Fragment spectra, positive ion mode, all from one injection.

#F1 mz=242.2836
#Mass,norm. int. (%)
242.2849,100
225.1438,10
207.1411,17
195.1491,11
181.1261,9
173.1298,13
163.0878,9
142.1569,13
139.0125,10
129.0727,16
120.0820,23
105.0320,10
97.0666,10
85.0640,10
Best ion formula, uncertain: C16H36N+. Retention time: 248 s.

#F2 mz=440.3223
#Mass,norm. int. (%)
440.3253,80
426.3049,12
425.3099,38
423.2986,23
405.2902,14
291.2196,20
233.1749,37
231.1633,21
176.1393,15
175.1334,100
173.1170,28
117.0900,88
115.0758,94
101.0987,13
Ranked ion formulas (unconfirmed): C21H46NO8+, score 0.63. The first would be C21H42O8 as [M+NH4]+. Assuming C21H46NO8+: fragments: 426.3049 C20H44NO8+, 233.1749 C12H25O4+, 175.1334 C9H19O3+, 173.1170 C9H17O3+, 117.0900 C6H13O2+, 115.0758 C6H11O2+. Retention time: 249 s.

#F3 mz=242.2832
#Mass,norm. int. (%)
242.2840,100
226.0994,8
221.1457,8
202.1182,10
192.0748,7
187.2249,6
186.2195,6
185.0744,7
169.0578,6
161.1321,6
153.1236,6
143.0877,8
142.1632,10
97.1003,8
Ion formula C16H36N+; adduct and structure open. A better scan would help confirm this. Retention time: 251 s.

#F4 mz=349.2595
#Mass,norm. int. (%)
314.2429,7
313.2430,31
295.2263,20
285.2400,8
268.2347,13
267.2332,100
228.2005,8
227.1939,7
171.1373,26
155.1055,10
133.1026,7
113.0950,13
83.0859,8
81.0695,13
Best ion formula, uncertain: C18H37O6+. This ion alone may not settle the call. Retention time: 253 s.

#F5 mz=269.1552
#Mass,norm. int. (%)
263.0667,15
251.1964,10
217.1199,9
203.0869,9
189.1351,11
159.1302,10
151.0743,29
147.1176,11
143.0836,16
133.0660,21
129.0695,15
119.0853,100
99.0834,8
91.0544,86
C18H21O2+; most likely C18H20O2 as [M+H]+. No structure assigned. A better scan would help confirm this. Retention time: 254 s.
Ranked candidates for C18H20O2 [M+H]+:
1-phenyl-3-(3-phenylpropoxy)propan-1-one, O=C(CCOCCCc1ccccc1)c1ccccc1 10%
something else 90%
Peak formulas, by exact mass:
91.0544: C7H7+ loss of C11H14O2
119.0853: C9H11+ loss of C9H10O2
129.0695: C10H9+ loss of C8H12O2
151.0743: C9H11O2+ loss of C9H10

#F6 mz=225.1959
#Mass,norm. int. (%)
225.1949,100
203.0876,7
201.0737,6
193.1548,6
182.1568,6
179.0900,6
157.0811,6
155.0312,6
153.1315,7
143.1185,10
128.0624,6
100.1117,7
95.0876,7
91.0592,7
Tentatively Dicyclohexylurea, O=C(NC1CCCCC1)NC1CCCCC1 or a related isomer (C13H24N2O, [M+H]+). Retention time: 256 s.

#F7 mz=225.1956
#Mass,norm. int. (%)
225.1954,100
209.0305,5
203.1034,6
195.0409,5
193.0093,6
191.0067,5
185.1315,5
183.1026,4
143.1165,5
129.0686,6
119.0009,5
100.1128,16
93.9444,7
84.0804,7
Tentatively Dicyclohexylurea, O=C(NC1CCCCC1)NC1CCCCC1 (C13H24N2O, [M+H]+). Retention time: 257 s.

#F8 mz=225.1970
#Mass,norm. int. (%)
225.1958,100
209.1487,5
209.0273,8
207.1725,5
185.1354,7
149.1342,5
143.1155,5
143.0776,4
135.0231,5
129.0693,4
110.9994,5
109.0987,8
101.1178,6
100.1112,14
Tentatively Dicyclohexylurea, O=C(NC1CCCCC1)NC1CCCCC1 (C13H24N2O, [M+H]+). Retention time: 258 s.

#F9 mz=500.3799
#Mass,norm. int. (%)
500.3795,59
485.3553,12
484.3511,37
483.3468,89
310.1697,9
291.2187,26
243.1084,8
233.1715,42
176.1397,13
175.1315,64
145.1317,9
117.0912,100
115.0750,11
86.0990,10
Best ion formula, uncertain: C24H54NO9+. A better scan would help confirm this. Retention time: 260 s.

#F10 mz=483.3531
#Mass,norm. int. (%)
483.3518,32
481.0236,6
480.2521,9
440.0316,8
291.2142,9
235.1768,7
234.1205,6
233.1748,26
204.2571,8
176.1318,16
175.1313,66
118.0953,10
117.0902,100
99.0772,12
[M+H]+ of C24H50O9, probably PPG (8), CC(O)COC(C)COC(C)COC(C)COC(C)COC(C)COC(C)COC(C)CO. Likely class: Organooxygen compounds. Retention time: 261 s.
Ranked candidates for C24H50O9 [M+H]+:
PPG (8), CC(O)COC(C)COC(C)COC(C)COC(C)COC(C)COC(C)COC(C)CO 85%
CC(O)COC(C)COC(C)COC(C)COCC(C)OCC(C)OCC(C)OCC(C)O 5%
something else 10%
Peak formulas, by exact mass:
117.0902: C6H13O2+
233.1748: C12H25O4+
291.2142: C15H31O5+ loss of C9H20O4
483.3518: C24H51O9+ (precursor)

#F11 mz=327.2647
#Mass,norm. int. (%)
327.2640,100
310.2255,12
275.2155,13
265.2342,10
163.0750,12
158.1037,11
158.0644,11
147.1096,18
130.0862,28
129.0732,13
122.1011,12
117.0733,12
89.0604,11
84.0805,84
Ion formula C18H35N2O3+; adduct and structure open. Retention time: 261 s.

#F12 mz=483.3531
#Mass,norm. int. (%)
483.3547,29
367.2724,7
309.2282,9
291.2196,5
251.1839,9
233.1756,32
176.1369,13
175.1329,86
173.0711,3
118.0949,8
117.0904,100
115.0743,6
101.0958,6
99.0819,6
Tentatively PPG (8), CC(O)COC(C)COC(C)COC(C)COC(C)COC(C)COC(C)COC(C)CO (C24H50O9, [M+H]+). Likely class: Organooxygen compounds. Retention time: 261 s.
Ranked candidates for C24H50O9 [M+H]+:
PPG (8), CC(O)COC(C)COC(C)COC(C)COC(C)COC(C)COC(C)COC(C)CO 59%
CC(O)COC(C)COC(C)COC(C)COCC(C)OCC(C)OCC(C)OCC(C)O 6%
OCCCOCCCOCCCOCCCOCCCOCCCOCCCOCCCO 6%
something else 29%
Peak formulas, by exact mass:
101.0958: C6H13O+
115.0743: C6H11O2+
117.0904: C6H13O2+
175.1329: C9H19O3+
233.1756: C12H25O4+
251.1839: C12H27O5+
309.2282: C15H33O6+ loss of C9H18O3
483.3547: C24H51O9+ (precursor)

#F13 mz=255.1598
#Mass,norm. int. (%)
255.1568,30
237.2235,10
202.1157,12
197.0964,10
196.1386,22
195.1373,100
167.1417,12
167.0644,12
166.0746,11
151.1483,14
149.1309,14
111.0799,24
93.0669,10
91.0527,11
Best ion formula, uncertain: C14H23O4+. Retention time: 262 s.
Peak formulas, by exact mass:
111.0799: C7H11O+ loss of C7H12O3
151.1483: C11H19+ loss of C3H4O4
167.1417: C11H19O+ loss of C3H4O3
195.1373: C12H19O2+ loss of C2H4O2
255.1568: C14H23O4+ (precursor)

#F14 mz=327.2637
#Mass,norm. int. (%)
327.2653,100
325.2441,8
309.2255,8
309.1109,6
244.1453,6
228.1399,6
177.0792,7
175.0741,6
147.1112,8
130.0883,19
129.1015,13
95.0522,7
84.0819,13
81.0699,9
Ion formula C18H35N2O3+; adduct and structure open. A better scan would help confirm this. Retention time: 262 s.

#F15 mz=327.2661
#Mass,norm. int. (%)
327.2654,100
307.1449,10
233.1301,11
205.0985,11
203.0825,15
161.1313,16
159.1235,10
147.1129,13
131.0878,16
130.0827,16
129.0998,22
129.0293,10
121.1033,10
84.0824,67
Best ion formula, uncertain: C18H35N2O3+. A better scan would help confirm this. Some main peaks are unassigned, so the spectrum may be mixed. Retention time: 264 s.

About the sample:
MS platform: maXis
Study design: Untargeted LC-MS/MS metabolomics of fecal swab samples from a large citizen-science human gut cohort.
This injection: run type: blank
Project: AmericanGut3K dataset
Accession: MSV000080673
